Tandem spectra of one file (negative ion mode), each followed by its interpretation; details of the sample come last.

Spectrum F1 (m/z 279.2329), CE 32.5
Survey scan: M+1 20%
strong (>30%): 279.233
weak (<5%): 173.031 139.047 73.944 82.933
Tentative composition C18H31O2-. May be an in-source fragment. RT 2.4 min.

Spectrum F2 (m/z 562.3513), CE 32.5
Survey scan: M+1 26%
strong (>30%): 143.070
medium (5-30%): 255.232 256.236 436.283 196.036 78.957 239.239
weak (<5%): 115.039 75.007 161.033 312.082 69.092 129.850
Tentative composition C28H53NO8P-. RT 2.4 min.

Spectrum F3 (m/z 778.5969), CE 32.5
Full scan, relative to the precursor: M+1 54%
strong (>30%): 283.264 [C18H35O2-] 255.233 [C16H31O2-]
medium (5-30%): 508.341 [C25H51NO7P-] 224.069 [C7H15NO5P-]
weak (<5%): 78.957
A weak lead: PC O-33:0, C41H84NO7P, [M+HCOO]-. RT 2.4 min.

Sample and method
Sample origin: Homo sapiens
Instrument: Thermo Q Exactive Orbitrap
Extract: methanol
Clinical group: healthy control
Material: whole blood
Method: reversed-phase C18, negative mode
Sample: sample source: Whole blood; disease state: Healthy control
Study: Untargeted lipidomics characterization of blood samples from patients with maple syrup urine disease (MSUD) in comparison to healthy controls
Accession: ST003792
